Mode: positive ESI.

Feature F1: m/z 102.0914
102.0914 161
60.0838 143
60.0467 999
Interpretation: Ion formula probably C5H12NO+. Much of the strong signal is not assigned to this ion. tR 0.1 min.

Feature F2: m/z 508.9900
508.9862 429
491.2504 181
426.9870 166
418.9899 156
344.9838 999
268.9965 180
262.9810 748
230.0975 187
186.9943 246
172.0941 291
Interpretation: Likely inorganic or metal-containing ion. A better scan would help confirm this. tR 0.4 min.

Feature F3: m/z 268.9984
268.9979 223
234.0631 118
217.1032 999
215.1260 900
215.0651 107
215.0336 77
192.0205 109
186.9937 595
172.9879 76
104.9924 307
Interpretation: Reads as salt cluster ion (C6H9O6Na4+). A better scan would help confirm this. tR 0.4 min.

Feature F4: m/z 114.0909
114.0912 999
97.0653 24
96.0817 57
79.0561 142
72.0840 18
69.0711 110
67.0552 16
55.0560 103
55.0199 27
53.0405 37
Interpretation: Ion formula probably C6H12NO+. This spectrum alone may not be enough to confirm it. tR 0.5 min.

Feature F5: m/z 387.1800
387.1835 282 C22H27O6+ (precursor)
331.2069 50
281.1047 29
273.1689 86
121.0647 185 C8H9O+
119.0494 60 C8H7O+
105.0703 999 C8H9+
79.0540 28
69.0337 35
53.0397 28
Interpretation: C22H27O6+; most likely C22H26O6 as [M+H]+. No structure assigned. tR 0.5 min.
Possible structures for C22H26O6 [M+H]+ (probability): Cc1ccc(C2OC3COC(c4ccc(C)cc4)OC3C(C(O)CO)O2)cc1, p=51%; Cc1ccc(C2OCC(C3OC(c4ccc(C)cc4)OC3C(O)CO)O2)cc1, p=5%; Cc1ccc(C2OCC(C(O)C(O)C3COC(c4ccc(C)cc4)O3)O2)cc1, p=4%; not listed, p=40%

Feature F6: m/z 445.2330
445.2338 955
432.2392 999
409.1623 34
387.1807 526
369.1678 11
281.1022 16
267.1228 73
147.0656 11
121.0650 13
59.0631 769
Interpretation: Ion formula C24H33N2O6+; adduct and structure open. Another ion of the same compound would help confirm this. Much of the strong signal is not assigned to this ion. tR 0.5 min.

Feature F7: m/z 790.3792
790.3766 122 C44H56NO12+ (precursor)
488.2988 30
486.2842 28
474.2839 87 C27H40NO6+
425.1354 32
404.2066 595 C22H30NO6+
387.1801 999 C22H27O6+
267.1216 82 C14H19O5+
121.0638 33
105.0705 22
Interpretation: C44H56NO12+; most likely C22H26O6 as [2M+NH4]+. No structure assigned. Another ion of the same compound would help confirm this. tR 0.5 min.

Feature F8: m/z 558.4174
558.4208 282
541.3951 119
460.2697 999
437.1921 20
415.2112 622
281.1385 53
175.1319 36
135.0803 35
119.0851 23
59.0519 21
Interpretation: Ion formula probably C27H60NO10+. A better scan would help confirm this. Much of the strong signal is not assigned to this ion. tR 0.6 min.

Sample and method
Run details: run type: pooled QC
Project: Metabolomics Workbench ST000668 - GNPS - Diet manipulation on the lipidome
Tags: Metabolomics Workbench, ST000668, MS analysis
